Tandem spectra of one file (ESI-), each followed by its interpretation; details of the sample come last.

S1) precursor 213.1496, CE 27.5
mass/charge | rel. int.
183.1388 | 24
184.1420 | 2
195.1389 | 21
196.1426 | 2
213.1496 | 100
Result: Likely formula C12H22O3 ([M-H]-, ion C12H21O3-). (p = 1.00).
Peak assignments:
- 183.1388 C11H19O2- (loss of CH2O)
- 195.1389 C12H19O2- (loss of H2O)
- 213.1496 precursor

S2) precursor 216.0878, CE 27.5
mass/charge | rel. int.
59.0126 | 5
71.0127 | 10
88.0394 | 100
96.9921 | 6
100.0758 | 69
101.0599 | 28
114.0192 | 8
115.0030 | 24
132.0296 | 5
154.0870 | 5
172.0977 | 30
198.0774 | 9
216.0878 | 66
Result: Best ion formula, uncertain: C9H14NO5-. This spectrum alone may not be enough to confirm it.

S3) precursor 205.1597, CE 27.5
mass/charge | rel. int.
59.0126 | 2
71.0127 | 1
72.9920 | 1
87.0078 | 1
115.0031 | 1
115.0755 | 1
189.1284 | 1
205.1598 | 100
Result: Likely formula C14H22O ([M-H]-, ion C14H21O-).

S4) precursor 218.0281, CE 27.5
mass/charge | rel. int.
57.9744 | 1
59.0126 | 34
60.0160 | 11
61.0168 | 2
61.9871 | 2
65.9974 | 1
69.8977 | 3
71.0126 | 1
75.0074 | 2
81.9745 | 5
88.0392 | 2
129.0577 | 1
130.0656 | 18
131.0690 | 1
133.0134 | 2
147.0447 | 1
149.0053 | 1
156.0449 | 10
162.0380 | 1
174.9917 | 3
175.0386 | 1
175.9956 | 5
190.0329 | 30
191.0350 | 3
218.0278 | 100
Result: Likely formula C11H9NO2S ([M-H]-, ion C11H8NO2S-). (p = 0.77).
Peak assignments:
- 130.0656 C9H8N- (loss of C2O2S)
- 156.0449 C10H6NO- (loss of CH2OS)
- 190.0329 C10H8NOS- (loss of CO)
- 218.0278 precursor

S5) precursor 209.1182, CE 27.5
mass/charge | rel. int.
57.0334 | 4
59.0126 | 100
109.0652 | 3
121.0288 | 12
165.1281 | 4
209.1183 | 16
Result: Best ion formula, uncertain: C12H17O3-. This spectrum alone may not be enough to confirm it.

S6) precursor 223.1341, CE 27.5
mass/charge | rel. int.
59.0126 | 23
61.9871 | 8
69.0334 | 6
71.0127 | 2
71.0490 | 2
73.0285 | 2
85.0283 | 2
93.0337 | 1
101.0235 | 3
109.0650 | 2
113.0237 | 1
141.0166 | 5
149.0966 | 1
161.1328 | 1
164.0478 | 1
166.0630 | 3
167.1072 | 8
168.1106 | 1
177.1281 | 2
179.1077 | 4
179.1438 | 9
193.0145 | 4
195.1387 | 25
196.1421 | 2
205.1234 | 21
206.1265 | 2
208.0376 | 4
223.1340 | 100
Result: Best ion formula, uncertain: C13H19O3-. This spectrum alone may not be enough to confirm it. (p = 0.69).
Peak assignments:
- 113.0237 C5H5O3- (loss of C8H14)
- 149.0966 C10H13O- (loss of C3H6O2)
- 161.1328 C12H17- (loss of CH2O3)
- 166.0630 C9H10O3-•
- 167.1072 C10H15O2- (loss of C3H4O)
- 177.1281 C12H17O- (loss of CH2O2)
- 179.1077 C11H15O2- (loss of C2H4O)
- 179.1438 C12H19O- (loss of CO2)
- 195.1387 C12H19O2- (loss of CO)
- 205.1234 C13H17O2- (loss of H2O)
- 223.1340 precursor

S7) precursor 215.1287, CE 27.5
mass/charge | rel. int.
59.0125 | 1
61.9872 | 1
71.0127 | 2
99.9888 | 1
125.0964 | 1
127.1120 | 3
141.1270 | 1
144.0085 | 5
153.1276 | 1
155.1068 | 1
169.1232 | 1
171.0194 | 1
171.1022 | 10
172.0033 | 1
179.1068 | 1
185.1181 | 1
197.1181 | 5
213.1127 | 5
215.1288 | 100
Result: The ion is C11H19O4-.

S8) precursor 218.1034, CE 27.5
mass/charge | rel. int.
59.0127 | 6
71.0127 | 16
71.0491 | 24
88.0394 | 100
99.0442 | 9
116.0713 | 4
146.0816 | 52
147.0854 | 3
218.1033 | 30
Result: pantothenic acid, CC(C)(CO)C(O)C(=O)NCCC(=O)O; C9H17NO5, [M-H]-. No standard was run.

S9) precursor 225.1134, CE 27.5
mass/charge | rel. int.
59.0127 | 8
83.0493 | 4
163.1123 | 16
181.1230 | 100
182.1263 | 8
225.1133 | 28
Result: Best ion formula, uncertain: C12H17O4-. This spectrum alone may not be enough to confirm it. (p = 0.76).
Peak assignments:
- 163.1123 C11H15O- (loss of CH2O3)
- 181.1230 C11H17O2- (loss of CO2)
- 225.1133 precursor

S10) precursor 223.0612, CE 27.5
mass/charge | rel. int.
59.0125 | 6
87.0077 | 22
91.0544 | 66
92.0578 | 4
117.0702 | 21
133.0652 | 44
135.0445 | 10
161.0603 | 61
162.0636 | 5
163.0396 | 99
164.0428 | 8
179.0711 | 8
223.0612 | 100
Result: Best ion formula, uncertain: C11H11O5-. This spectrum alone may not be enough to confirm it. (p = 0.83).
Peak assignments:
- 117.0702 C9H9- (loss of C2H2O5)
- 133.0652 C9H9O- (loss of C2H2O4)
- 135.0445 C8H7O2- (loss of C3H4O3)
- 161.0603 C10H9O2- (loss of CH2O3)
- 163.0396 C9H7O3- (loss of C2H4O2)
- 179.0711 C10H11O3- (loss of CO2)
- 223.0612 precursor

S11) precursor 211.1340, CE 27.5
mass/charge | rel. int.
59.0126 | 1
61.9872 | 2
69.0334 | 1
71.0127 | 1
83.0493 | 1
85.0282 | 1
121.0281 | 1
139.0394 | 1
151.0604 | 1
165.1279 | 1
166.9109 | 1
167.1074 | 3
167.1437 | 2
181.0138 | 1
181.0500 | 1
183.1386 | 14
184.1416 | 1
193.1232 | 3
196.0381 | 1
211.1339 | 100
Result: Best ion formula, uncertain: C12H19O3-. This spectrum alone may not be enough to confirm it. (p = 0.84).
Peak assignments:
- 139.0394 C7H7O3- (loss of C5H12)
- 165.1279 C11H17O- (loss of CH2O2)
- 167.1074 C10H15O2- (loss of C2H4O)
- 167.1437 C11H19O- (loss of CO2)
- 183.1386 C11H19O2- (loss of CO)
- 193.1232 C12H17O2- (loss of H2O)
- 211.1339 precursor

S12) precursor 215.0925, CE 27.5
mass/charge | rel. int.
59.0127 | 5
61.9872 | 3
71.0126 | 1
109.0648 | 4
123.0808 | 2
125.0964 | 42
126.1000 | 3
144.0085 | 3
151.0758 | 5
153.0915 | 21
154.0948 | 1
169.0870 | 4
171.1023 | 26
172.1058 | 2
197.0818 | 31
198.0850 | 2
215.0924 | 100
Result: Best ion formula, uncertain: C10H15O5-. This spectrum alone may not be enough to confirm it. (p = 0.80).
Peak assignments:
- 123.0808 C8H11O- (loss of C2H4O4)
- 125.0964 C8H13O- (loss of C2H2O4)
- 151.0758 C9H11O2- (loss of CH2O2 + H2O)
- 153.0915 C9H13O2- (loss of CH2O3)
- 169.0870 C9H13O3- (loss of CH2O2)
- 171.1023 C9H15O3- (loss of CO2)
- 197.0818 C10H13O4- (loss of H2O)
- 215.0924 precursor

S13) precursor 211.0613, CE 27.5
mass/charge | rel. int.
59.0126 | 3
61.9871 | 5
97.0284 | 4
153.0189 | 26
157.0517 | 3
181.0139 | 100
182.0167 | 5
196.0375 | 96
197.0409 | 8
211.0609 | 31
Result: [M-H]- of C10H12O5; best candidate, uncertain: Methyl syringate, COC(=O)c1cc(OC)c(O)c(OC)c1. Class: Organooxygen compounds. (p = 0.52).
Possible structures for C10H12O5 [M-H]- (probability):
- 52% Methyl syringate, COC(=O)c1cc(OC)c(O)c(OC)c1
- 6% 1-(2,4-dihydroxy-3,6-dimethoxyphenyl)ethanone, COc1cc(O)c(OC)c(O)c1C(C)=O
- 4% 1-(2,5-dihydroxy-3,4-dimethoxyphenyl)ethanone, COc1c(O)cc(C(C)=O)c(O)c1OC
- 38% other
Peak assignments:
- 153.0189 C7H5O4- (loss of C3H6O)
- 181.0139 C8H5O5- (loss of C2H6)
- 196.0375 C9H8O5-•
- 211.0609 precursor

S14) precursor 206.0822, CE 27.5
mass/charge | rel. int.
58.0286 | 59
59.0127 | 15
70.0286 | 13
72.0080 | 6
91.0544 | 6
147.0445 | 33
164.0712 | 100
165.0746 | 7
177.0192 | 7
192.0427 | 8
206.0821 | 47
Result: Best ion formula, uncertain: C11H12NO3-. This spectrum alone may not be enough to confirm it. (p = 0.84).
Peak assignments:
- 147.0445 C9H7O2- (loss of C2H5NO)
- 164.0712 C9H10NO2- (loss of C2H2O)
- 206.0821 precursor

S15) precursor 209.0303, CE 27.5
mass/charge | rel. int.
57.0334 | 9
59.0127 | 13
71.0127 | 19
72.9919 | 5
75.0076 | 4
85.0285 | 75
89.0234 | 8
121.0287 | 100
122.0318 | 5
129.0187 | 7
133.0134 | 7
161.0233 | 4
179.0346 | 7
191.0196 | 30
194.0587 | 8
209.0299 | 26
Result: Likely formula C6H10O8 ([M-H]-, ion C6H9O8-).

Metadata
Source given for the study: Lespedeza thunbergii subsp. Formosa
Instrument: Q Exactive
Data set: Reference metabolome of Lespedeza thunbergii subsp. Formosa, several tissues, redundant spectra removed
